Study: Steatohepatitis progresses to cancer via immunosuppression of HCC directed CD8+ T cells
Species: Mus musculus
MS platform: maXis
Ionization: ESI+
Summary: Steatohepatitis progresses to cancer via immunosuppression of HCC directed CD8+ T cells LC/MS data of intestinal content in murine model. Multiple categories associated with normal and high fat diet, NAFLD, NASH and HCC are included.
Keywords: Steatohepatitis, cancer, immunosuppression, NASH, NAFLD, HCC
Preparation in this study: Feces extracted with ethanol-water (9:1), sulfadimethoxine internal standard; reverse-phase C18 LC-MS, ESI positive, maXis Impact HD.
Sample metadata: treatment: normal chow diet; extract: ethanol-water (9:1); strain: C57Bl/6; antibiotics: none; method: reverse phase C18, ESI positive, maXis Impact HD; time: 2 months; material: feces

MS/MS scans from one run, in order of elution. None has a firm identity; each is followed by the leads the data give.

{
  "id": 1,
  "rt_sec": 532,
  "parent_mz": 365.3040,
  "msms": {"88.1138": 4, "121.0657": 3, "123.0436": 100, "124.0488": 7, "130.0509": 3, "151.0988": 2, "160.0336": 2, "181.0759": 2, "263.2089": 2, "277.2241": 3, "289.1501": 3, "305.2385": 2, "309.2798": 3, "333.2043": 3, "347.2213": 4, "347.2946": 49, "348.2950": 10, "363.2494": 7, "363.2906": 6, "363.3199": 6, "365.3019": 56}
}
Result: Ion formula probably C23H41O3+. A better scan would help confirm this. Confidence 0.83.
Annotated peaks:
- 123.0436 = C7H7O2+
- 347.2946 = C23H39O2+ (H2O lost)
- 365.3019 = C23H41O3+ precursor

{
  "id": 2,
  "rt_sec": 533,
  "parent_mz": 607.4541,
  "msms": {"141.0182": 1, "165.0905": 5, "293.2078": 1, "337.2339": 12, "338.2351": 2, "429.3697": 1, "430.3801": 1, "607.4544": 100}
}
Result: Ion formula probably C34H64NaO7+.
Annotated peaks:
- 141.0182 = C6H5O4+
- 165.0905 = C10H13O2+
- 429.3697 = C27H50NaO2+ (C7H14O5 lost)
- 607.4544 = C34H64NaO7+ precursor

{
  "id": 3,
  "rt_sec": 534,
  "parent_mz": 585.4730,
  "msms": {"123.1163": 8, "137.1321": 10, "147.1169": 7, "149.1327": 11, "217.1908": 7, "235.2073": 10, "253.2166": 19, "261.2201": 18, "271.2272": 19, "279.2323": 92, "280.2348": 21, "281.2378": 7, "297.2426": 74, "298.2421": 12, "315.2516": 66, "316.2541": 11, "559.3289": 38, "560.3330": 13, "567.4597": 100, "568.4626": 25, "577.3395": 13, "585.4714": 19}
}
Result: Ion formula probably C34H65O7+.
Annotated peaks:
- 123.1163 = C9H15+
- 137.1321 = C10H17+
- 147.1169 = C11H15+
- 149.1327 = C11H17+
- 253.2166 = C16H29O2+
- 261.2201 = C18H29O+
- 271.2272 = C16H31O3+
- 279.2323 = C18H31O2+
- 297.2426 = C18H33O3+
- 315.2516 = C18H35O4+
- 567.4597 = C34H63O6+ (H2O lost)
- 585.4714 = C34H65O7+ precursor

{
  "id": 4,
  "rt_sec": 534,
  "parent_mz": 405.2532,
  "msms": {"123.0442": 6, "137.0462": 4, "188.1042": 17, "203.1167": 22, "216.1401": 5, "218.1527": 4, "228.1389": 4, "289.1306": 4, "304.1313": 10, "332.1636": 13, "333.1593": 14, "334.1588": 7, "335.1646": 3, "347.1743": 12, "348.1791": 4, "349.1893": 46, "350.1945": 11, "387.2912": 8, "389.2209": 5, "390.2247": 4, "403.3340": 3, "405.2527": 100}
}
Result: Ion formula probably C26H33N2O2+. Confidence 0.64.
Structure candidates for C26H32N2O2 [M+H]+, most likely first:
- CCOc1ccc2c(c1)C(C)=CC(C)(C)N2c1cc(O)cc2c1NC(C)(C)C=C2C 0.16
- none of these 0.84
Annotated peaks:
- 123.0442 = C7H7O2+
- 188.1042 = C12H14NO+
- 203.1167 = C12H15N2O+
- 218.1527 = C14H20NO+ (C12H13NO lost)
- 228.1389 = C15H18NO+ (C11H15NO lost)
- 289.1306 = C19H17N2O+ (C7H16O lost)
- 304.1313 = C20H18NO2+ (C6H15N lost)
- 332.1636 = C22H22NO2+ (C4H11N lost)
- 333.1593 = C21H21N2O2+ (C5H12 lost)
- 347.1743 = C22H23N2O2+ (C4H10 lost)
- 349.1893 = C22H25N2O2+ (C4H8 lost)
- 389.2209 = C25H29N2O2+ (CH4 lost)
- 405.2527 = C26H33N2O2+ precursor

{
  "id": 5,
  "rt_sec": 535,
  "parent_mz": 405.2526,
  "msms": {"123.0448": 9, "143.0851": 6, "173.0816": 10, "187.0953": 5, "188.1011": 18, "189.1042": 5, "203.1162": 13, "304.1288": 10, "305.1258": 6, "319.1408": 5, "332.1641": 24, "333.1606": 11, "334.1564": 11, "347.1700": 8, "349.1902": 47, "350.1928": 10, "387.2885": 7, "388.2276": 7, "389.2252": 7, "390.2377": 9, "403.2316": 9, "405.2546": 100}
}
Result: Ion C26H33N2O2+, likely [M+H]+ of C26H32N2O2; structure open. A better scan would help confirm this. Confidence 0.71.
Annotated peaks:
- 123.0448 = C7H7O2+
- 143.0851 = C11H11+
- 203.1162 = C12H15N2O+
- 304.1288 = C20H18NO2+ (C6H15N lost)
- 305.1258 = C19H17N2O2+ (C7H16 lost)
- 319.1408 = C20H19N2O2+ (C6H14 lost)
- 332.1641 = C22H22NO2+ (C4H11N lost)
- 333.1606 = C21H21N2O2+ (C5H12 lost)
- 347.1700 = C22H23N2O2+ (C4H10 lost)
- 349.1902 = C22H25N2O2+ (C4H8 lost)
- 388.2276 = C26H30NO2+ (NH3 lost)
- 405.2546 = C26H33N2O2+ precursor

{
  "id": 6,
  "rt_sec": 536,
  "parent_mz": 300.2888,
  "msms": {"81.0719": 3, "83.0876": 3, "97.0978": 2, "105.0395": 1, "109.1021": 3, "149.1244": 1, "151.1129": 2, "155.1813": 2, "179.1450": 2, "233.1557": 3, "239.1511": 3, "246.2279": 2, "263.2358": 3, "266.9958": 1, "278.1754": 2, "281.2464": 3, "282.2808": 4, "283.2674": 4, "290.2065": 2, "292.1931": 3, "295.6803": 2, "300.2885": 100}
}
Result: Ion formula probably C18H38NO2+.

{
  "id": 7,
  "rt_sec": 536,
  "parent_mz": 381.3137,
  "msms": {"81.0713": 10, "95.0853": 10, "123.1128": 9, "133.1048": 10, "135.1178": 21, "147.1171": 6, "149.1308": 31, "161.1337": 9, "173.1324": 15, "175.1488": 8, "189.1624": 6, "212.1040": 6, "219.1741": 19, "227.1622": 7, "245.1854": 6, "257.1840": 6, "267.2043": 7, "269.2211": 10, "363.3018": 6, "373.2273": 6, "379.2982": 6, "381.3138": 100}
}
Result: Ion formula probably C27H41O+. A better scan would help confirm this.

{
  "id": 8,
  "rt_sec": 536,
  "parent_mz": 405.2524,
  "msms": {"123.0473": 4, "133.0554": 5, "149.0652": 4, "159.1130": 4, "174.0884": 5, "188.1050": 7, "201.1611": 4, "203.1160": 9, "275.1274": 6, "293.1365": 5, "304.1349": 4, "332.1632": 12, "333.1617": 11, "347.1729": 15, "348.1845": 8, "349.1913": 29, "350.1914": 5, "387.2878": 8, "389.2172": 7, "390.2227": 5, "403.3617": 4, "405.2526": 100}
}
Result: Ion formula probably C26H33N2O2+. A better scan would help confirm this. Confidence 0.81.
Annotated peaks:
- 159.1130 = C7H15N2O2+
- 188.1050 = C12H14NO+
- 203.1160 = C12H15N2O+
- 304.1349 = C20H18NO2+ (C6H15N lost)
- 332.1632 = C22H22NO2+ (C4H11N lost)
- 333.1617 = C21H21N2O2+ (C5H12 lost)
- 347.1729 = C22H23N2O2+ (C4H10 lost)
- 349.1913 = C22H25N2O2+ (C4H8 lost)
- 389.2172 = C25H29N2O2+ (CH4 lost)
- 405.2526 = C26H33N2O2+ precursor

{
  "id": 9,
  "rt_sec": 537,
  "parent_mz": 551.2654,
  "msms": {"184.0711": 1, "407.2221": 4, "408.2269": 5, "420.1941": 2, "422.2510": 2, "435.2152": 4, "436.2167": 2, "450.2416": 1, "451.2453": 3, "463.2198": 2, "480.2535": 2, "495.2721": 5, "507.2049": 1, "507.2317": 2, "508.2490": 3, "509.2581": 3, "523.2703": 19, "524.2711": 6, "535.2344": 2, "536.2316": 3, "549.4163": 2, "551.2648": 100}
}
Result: Neutral losses: CO to 523.2703, C2H2O to 509.2581.

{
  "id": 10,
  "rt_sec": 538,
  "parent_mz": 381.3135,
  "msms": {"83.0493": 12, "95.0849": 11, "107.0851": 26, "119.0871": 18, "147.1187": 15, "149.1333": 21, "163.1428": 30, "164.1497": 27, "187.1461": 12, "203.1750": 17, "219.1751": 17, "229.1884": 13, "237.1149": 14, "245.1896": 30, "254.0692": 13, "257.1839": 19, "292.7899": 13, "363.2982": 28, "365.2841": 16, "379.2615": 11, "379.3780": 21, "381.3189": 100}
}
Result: Fragments with one fitting formula: 149.1333 C11H17+.

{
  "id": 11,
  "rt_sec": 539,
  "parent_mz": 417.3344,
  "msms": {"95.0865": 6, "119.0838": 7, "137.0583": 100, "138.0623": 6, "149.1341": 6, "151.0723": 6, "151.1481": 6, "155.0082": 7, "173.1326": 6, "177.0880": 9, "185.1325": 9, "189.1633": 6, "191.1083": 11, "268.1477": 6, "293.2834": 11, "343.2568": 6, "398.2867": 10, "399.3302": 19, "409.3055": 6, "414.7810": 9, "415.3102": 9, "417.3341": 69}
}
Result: Ion formula probably C27H45O3+. Confidence 0.83.
Annotated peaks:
- 95.0865 = C7H11+
- 119.0838 = C9H11+
- 137.0583 = C8H9O2+
- 151.1481 = C11H19+
- 173.1326 = C13H17+
- 185.1325 = C14H17+
- 189.1633 = C14H21+
- 293.2834 = C20H37O+ (C7H8O2 lost)
- 417.3341 = C27H45O3+ precursor

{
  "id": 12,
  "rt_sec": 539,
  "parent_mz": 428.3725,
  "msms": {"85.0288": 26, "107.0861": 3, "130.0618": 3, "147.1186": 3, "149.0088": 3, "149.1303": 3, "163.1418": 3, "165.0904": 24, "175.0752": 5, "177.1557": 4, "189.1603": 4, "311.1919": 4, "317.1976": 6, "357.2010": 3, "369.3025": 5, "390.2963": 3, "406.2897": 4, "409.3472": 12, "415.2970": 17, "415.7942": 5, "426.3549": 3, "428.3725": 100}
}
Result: Ion formula probably C25H50NO4+.

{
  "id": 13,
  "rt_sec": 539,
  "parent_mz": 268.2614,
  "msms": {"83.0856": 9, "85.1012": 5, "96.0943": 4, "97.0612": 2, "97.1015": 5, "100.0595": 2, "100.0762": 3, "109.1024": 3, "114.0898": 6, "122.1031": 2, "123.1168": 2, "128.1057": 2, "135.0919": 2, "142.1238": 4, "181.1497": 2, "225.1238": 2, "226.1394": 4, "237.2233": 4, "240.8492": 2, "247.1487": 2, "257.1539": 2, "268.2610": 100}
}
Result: Ion formula probably C17H34NO+. A better scan would help confirm this.

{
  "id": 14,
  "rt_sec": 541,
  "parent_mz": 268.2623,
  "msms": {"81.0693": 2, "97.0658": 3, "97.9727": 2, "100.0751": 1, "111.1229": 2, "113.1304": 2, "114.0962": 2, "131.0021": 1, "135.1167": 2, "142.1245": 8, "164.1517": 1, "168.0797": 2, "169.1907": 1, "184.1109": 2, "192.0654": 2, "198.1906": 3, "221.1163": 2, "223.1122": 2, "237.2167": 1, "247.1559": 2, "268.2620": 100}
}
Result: Ion formula probably C17H34NO+. A better scan would help confirm this.

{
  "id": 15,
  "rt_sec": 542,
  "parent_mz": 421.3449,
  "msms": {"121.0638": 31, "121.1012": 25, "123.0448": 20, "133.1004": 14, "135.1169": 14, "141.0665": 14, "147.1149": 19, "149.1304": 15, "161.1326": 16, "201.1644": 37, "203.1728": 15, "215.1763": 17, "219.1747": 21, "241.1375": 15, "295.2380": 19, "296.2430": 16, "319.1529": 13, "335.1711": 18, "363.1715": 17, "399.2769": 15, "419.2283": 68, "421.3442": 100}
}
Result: Ion formula C30H45O+; adduct and structure open. A better scan would help confirm this.

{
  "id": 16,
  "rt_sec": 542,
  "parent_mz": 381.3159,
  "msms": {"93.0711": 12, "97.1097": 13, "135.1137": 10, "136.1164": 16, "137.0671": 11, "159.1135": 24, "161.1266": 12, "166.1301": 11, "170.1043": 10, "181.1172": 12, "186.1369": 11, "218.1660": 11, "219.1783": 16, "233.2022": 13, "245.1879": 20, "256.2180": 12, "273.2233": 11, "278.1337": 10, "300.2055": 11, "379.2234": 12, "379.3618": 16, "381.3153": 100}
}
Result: Ion formula probably C27H41O+. A better scan would help confirm this.

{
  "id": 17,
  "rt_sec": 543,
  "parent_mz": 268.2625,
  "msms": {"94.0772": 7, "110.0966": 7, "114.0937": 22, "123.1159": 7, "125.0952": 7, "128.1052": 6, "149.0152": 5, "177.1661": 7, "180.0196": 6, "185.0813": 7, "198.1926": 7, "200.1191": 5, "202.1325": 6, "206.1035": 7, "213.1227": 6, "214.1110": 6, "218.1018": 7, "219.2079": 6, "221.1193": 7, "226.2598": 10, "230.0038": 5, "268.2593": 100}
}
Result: Ion formula probably C17H34NO+. A better scan would help confirm this.

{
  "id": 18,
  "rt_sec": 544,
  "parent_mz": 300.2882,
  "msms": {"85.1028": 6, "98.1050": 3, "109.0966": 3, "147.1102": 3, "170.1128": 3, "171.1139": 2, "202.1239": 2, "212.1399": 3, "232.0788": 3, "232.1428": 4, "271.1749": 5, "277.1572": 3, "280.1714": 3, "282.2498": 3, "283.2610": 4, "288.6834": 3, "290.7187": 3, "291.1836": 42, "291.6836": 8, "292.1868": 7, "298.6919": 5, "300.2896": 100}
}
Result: Ion formula probably C18H38NO2+.

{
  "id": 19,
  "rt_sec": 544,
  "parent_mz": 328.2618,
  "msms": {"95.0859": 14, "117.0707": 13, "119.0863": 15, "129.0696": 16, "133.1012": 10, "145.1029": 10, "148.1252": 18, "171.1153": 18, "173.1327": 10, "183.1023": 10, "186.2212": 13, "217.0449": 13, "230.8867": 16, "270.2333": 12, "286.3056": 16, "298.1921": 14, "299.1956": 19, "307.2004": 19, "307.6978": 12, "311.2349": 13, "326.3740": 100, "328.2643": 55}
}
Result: Neutral losses: NH3 to 311.2349. Fragments with one fitting formula: 95.0859 C7H11+.

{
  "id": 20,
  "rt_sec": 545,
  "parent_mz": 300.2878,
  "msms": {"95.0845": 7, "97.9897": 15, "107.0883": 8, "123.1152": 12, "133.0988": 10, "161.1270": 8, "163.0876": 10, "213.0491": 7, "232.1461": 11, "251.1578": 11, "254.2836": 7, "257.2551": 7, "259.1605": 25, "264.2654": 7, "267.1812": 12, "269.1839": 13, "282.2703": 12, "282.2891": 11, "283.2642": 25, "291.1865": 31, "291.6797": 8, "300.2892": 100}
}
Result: Ion C18H38NO2+, likely [M+H]+ of C18H37NO2; structure open.

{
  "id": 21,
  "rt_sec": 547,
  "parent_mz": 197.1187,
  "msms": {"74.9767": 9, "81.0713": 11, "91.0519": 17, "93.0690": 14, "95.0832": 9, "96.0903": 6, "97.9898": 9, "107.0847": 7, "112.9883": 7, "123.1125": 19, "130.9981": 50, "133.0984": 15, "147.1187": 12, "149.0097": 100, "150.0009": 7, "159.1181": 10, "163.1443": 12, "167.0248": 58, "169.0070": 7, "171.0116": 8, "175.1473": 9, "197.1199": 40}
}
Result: Fragments with one fitting formula: 81.0713 C6H9+.

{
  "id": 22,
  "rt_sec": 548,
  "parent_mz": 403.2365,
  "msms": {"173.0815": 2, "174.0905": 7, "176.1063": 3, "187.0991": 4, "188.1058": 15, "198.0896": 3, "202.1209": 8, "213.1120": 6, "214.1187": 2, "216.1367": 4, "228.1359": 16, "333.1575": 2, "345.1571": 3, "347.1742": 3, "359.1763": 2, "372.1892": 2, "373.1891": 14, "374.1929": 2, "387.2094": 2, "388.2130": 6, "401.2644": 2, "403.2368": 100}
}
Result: Ion formula probably C26H31N2O2+. A better scan would help confirm this. Confidence 0.70.
Annotated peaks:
- 174.0905 = C11H12NO+
- 176.1063 = C11H14NO+
- 188.1058 = C12H14NO+
- 198.0896 = C13H12NO+
- 202.1209 = C13H16NO+
- 216.1367 = C14H18NO+ (C12H13NO lost)
- 228.1359 = C15H18NO+ (C11H13NO lost)
- 333.1575 = C21H21N2O2+ (C5H10 lost)
- 345.1571 = C22H21N2O2+ (C4H10 lost)
- 347.1742 = C22H23N2O2+ (C4H8 lost)
- 359.1763 = C23H23N2O2+ (C3H8 lost)
- 373.1891 = C24H25N2O2+ (C2H6 lost)
- 403.2368 = C26H31N2O2+ precursor
